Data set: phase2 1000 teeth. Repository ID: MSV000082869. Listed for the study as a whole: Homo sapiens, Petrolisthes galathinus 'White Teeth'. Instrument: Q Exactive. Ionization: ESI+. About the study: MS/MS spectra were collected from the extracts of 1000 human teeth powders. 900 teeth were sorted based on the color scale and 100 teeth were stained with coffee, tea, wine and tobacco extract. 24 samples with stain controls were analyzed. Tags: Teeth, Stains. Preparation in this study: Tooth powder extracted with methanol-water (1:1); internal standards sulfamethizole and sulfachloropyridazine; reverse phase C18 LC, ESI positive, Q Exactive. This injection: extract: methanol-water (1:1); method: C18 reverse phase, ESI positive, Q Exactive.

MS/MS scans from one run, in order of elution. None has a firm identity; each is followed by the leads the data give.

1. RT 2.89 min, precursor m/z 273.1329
m/z: 89.0597 | I: 999 C4H9O2+ (loss of C9H12O4); m/z: 91.0543 | I: 108 C7H7+ (loss of C6H14O6); m/z: 113.0342 | I: 219; m/z: 113.0596 | I: 609 C6H9O2+ (loss of C7H12O4); m/z: 133.0859 | I: 634 C6H13O3+ (loss of C7H8O3); m/z: 139.0753 | I: 56 C8H11O2+ (loss of C5H10O4); m/z: 167.0709 | I: 116 C9H11O3+ (loss of C4H10O3); m/z: 179.1180 | I: 224; m/z: 185.0808 | I: 503 C9H13O4+ (loss of C4H8O2); m/z: 228.1017 | I: 325; m/z: 229.1069 | I: 61; m/z: 238.1514 | I: 116; m/z: 246.1598 | I: 56; m/z: 273.1318 | I: 965 precursor
Interpretation: Tentative composition C13H21O6+. This ion alone may not settle the call.

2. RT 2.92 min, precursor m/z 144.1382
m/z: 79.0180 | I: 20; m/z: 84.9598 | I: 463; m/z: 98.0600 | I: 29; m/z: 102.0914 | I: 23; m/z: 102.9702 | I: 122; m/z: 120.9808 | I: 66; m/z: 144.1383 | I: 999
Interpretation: Ion formula C8H18NO+; adduct and structure open. A better scan would help confirm this.

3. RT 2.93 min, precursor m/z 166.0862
m/z: 94.0651 | I: 80 C6H8N+ (loss of C3H4O2); m/z: 110.0601 | I: 55 C6H8NO+ (loss of C3H4O); m/z: 138.0549 | I: 999 C7H8NO2+ (loss of C2H4); m/z: 166.0863 | I: 753 precursor
Interpretation: [M+H]+ of C9H11NO2; best candidate, uncertain: benzocaine, CCOC(=O)c1ccc(N)cc1.
Ranked candidates for C9H11NO2 [M+H]+: benzocaine, CCOC(=O)c1ccc(N)cc1 67%; Ethyl 3-aminobenzoate, CCOC(=O)c1cccc(N)c1 10%; none of these 23%

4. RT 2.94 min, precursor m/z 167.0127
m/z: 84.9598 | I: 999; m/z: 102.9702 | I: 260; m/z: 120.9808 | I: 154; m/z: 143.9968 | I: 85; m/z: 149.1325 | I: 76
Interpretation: Likely inorganic or metal-containing ion.

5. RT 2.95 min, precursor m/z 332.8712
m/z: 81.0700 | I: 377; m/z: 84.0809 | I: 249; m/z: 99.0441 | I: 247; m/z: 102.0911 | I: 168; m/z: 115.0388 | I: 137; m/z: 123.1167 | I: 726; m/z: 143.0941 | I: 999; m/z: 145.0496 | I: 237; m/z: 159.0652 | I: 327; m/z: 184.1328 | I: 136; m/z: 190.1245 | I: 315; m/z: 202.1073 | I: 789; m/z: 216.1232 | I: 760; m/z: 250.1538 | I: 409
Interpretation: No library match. No confident formula. Small ions: 123.1167 C9H15+, 115.0388 C5H7O3+, 102.0911 C5H12NO+, 99.0441 C5H7O2+, 84.0809 C5H10N+, 81.0700 C6H9+.

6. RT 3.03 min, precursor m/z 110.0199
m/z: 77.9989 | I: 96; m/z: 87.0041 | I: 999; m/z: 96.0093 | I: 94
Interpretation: Likely magnesium adduct ion: MgC2H4N3O+. A better scan would help confirm this.

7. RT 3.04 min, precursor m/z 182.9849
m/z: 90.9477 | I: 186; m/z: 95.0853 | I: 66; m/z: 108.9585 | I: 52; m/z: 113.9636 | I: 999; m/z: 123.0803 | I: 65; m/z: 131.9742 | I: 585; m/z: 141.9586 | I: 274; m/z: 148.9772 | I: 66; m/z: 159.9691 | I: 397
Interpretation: Likely inorganic or metal-containing ion.

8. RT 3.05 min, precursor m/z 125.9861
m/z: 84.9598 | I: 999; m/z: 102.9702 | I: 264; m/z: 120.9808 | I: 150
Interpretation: Likely calcium adduct ion: CaC3H4NO2+.

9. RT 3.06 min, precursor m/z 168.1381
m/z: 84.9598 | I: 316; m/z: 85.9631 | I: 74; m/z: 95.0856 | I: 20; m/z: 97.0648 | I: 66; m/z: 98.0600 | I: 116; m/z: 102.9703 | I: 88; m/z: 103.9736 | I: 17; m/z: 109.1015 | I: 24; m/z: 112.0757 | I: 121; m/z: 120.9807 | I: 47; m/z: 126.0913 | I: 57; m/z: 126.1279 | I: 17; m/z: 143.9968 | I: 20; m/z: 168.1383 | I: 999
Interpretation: Ion formula C10H18NO+; adduct and structure open. A better scan would help confirm this.

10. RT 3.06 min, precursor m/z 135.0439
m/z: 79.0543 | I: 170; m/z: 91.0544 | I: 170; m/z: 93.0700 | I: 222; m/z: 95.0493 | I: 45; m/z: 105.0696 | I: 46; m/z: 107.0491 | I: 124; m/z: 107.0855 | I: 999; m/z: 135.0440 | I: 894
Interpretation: Ion formula C8H7O2+; adduct and structure open.

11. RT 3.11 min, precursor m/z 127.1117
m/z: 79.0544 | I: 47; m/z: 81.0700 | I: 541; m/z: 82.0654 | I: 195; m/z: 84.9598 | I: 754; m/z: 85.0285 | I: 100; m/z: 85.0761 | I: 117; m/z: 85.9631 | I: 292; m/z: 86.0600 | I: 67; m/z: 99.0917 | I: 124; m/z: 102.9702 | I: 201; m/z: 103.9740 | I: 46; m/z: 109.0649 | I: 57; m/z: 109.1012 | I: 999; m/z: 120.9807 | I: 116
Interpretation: Ion formula C8H15O+; adduct and structure open.

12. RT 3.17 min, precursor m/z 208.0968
m/z: 84.9598 | I: 132; m/z: 95.0491 | I: 101 C6H7O+ (loss of C5H7NO2); m/z: 108.0807 | I: 59 C7H10N+ (loss of C4H4O3); m/z: 136.0757 | I: 999 C8H10NO+ (loss of C3H4O2); m/z: 143.9968 | I: 70; m/z: 162.0549 | I: 104 C9H8NO2+ (loss of C2H6O); m/z: 164.1069 | I: 42 C10H14NO+ (loss of CO2); m/z: 180.0654 | I: 267 C9H10NO3+ (loss of C2H4); m/z: 208.0967 | I: 740 precursor
Interpretation: Likely formula C11H13NO3 ([M+H]+, ion C11H14NO3+).
Ranked candidates for C11H13NO3 [M+H]+: ethyl 4-[formyl(methyl)amino]benzoate, CCOC(=O)c1ccc(N(C)C=O)cc1 29%; ethyl N-(4-formylphenyl)-N-methylcarbamate, CCOC(=O)N(C)c1ccc(C=O)cc1 4%; none of these 67%

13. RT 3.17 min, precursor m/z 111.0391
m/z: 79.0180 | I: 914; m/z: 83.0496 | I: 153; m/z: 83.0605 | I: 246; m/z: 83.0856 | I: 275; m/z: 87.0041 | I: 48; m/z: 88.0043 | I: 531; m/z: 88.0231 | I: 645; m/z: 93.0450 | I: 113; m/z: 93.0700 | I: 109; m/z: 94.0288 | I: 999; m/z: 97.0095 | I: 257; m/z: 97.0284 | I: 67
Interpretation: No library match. No confident formula.

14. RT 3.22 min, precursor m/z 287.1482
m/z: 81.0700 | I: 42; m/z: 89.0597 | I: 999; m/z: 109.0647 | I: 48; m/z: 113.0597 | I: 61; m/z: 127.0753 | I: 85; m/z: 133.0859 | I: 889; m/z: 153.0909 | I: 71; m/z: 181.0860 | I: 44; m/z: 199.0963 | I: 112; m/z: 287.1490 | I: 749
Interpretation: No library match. Tentative formulas, best first: C14H23O6+ 0.88. Top candidate: [M+H]+ of C14H22O6. Under C14H23O6+: main product ions: 199.0963 C10H15O4+, 181.0860 C10H13O3+, 153.0909 C9H13O2+, 133.0859 C6H13O3+, 127.0753 C7H11O2+, 113.0597 C6H9O2+, 109.0647 C7H9O+, 89.0597 C4H9O2+, 81.0700 C6H9+.

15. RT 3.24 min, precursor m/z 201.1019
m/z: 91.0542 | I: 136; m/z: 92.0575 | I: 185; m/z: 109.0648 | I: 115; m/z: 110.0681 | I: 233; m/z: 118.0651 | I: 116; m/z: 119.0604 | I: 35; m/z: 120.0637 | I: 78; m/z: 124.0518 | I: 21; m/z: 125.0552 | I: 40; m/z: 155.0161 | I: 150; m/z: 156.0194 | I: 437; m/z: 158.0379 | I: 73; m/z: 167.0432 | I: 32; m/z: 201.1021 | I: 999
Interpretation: Ion formula C12H13N2O+; adduct and structure open. A better scan would help confirm this.

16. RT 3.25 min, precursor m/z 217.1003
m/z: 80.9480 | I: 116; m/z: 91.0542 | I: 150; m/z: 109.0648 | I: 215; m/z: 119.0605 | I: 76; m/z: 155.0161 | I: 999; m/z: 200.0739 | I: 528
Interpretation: Ion formula C9H17N2O2S+; adduct and structure open. Much of the strong signal is not assigned to this ion.

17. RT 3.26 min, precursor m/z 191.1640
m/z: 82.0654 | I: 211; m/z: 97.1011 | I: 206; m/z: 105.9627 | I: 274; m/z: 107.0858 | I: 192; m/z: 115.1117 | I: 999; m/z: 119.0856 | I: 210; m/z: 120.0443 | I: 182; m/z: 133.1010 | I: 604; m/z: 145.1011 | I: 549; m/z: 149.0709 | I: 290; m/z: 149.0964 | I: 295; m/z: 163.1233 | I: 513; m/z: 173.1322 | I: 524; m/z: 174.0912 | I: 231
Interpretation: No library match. No confident formula. Small ions: 115.1117 C7H15O+.

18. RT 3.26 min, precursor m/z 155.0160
m/z: 91.0543 | I: 999 C7H7+ (loss of O2S); m/z: 109.0649 | I: 280; m/z: 113.9637 | I: 117; m/z: 119.0604 | I: 91; m/z: 131.9743 | I: 63
Interpretation: Likely p-Toluenesulfonic acid, Cc1ccc(S(=O)(=O)O)cc1 or a close isomer (C7H8O3S, [M+H-H2O]+). Likely class: Benzene and substituted derivatives.
Ranked candidates for C7H8O3S [M+H-H2O]+: p-Toluenesulfonic acid, Cc1ccc(S(=O)(=O)O)cc1 40%; 3-methylbenzenesulfonic acid, Cc1cccc(S(=O)(=O)O)c1 7%; none of these 53%

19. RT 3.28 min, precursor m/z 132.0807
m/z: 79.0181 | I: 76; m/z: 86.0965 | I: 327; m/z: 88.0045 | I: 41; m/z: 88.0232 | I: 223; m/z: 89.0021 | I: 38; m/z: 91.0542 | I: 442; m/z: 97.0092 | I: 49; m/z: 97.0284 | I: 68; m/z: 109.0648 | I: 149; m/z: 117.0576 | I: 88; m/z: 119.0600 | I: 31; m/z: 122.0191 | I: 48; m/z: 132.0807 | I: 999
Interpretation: Ion formula C9H10N+; adduct and structure open.

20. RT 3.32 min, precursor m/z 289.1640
m/z: 89.0598 | I: 974 C4H9O2+; m/z: 90.9766 | I: 220; m/z: 111.0804 | I: 43 C7H11O+ (loss of C7H14O5); m/z: 113.0597 | I: 175 C6H9O2+ (loss of C8H16O4); m/z: 129.0909 | I: 65 C7H13O2+ (loss of C7H12O4); m/z: 133.0859 | I: 999 C6H13O3+ (loss of C8H12O3); m/z: 155.1064 | I: 43 C9H15O2+ (loss of C5H10O4); m/z: 201.1122 | I: 53 C10H17O4+ (loss of C4H8O2); m/z: 220.9344 | I: 61; m/z: 225.0432 | I: 57; m/z: 289.1645 | I: 744 precursor
Interpretation: Likely formula C14H24O6 ([M+H]+, ion C14H25O6+). A better scan would help confirm this.

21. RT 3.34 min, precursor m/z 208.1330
m/z: 84.9598 | I: 340; m/z: 102.9702 | I: 87; m/z: 120.0807 | I: 999 C8H10N+ (loss of C4H8O2); m/z: 125.9862 | I: 60; m/z: 143.9968 | I: 176; m/z: 180.1019 | I: 73 C10H14NO2+ (loss of C2H4); m/z: 193.1096 | I: 79; m/z: 208.1329 | I: 459 precursor
Interpretation: Tentative composition C12H18NO2+.

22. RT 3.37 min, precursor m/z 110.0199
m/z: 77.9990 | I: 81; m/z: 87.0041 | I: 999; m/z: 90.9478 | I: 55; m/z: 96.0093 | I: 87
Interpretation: Likely magnesium adduct ion: MgC2H4N3O+. A better scan would help confirm this.

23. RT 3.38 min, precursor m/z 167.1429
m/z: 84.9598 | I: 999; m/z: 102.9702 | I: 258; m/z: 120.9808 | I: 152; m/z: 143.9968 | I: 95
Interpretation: Ion formula C11H19O+; adduct and structure open. A better scan would help confirm this. Much of the strong signal is not assigned to this ion.

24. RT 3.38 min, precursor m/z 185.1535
m/z: 81.0700 | I: 150 C6H9+ (loss of C5H12O2); m/z: 84.9598 | I: 999; m/z: 85.0649 | I: 149 C5H9O+ (loss of C6H12O); m/z: 95.0855 | I: 126 C7H11+ (loss of C4H10O2); m/z: 102.9701 | I: 224; m/z: 107.0855 | I: 315 C8H11+ (loss of C3H10O2); m/z: 109.1012 | I: 700 C8H13+ (loss of C3H8O2); m/z: 120.9807 | I: 148; m/z: 121.1013 | I: 219 C9H13+ (loss of C2H8O2); m/z: 123.1168 | I: 782 C9H15+ (loss of C2H6O2); m/z: 143.9968 | I: 223; m/z: 149.1326 | I: 363 C11H17+ (loss of 2 H2O); m/z: 162.0074 | I: 330; m/z: 167.1430 | I: 230 C11H19O+ (loss of H2O)
Interpretation: Likely formula C11H20O2 ([M+H]+, ion C11H21O2+).

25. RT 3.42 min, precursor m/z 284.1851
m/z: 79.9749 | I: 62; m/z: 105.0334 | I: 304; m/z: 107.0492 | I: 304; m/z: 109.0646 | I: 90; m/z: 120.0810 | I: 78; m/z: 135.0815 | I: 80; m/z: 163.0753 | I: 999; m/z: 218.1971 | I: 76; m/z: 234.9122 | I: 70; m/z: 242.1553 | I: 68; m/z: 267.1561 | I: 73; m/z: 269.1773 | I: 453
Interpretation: Ion formula C15H26NO4+; adduct and structure open. A better scan would help confirm this.

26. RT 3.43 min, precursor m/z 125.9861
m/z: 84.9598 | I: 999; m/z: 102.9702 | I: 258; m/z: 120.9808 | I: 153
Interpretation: Likely calcium adduct ion: CaC3H4NO2+.

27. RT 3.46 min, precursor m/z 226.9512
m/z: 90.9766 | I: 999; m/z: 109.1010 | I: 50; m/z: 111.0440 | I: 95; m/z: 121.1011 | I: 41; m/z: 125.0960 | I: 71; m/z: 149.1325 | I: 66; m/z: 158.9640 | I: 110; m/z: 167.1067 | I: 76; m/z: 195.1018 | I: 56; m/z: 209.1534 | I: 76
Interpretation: Likely salt cluster ion: C3HO4F3Na3+.

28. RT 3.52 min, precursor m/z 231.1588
m/z: 89.0598 | I: 121 C4H9O2+ (loss of C8H14O2); m/z: 97.1012 | I: 471 C7H13+ (loss of C5H10O4); m/z: 125.0960 | I: 84 C8H13O+ (loss of C4H10O3); m/z: 143.1067 | I: 999 C8H15O2+ (loss of C4H8O2)
Interpretation: Likely formula C12H22O4 ([M+H]+, ion C12H23O4+).

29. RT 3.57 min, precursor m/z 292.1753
m/z: 89.0598 | I: 777 C4H9O2+; m/z: 101.0597 | I: 234 C5H9O2+ (loss of C8H17NO4); m/z: 113.0597 | I: 360 C6H9O2+ (loss of C7H17NO4); m/z: 123.1167 | I: 44 C9H15+ (loss of C4H11NO6); m/z: 133.0859 | I: 999 C6H13O3+ (loss of C7H13NO3); m/z: 143.0941 | I: 46; m/z: 202.1073 | I: 48 C9H16NO4+ (loss of C4H10O2)
Interpretation: Tentative composition C13H26NO6+.
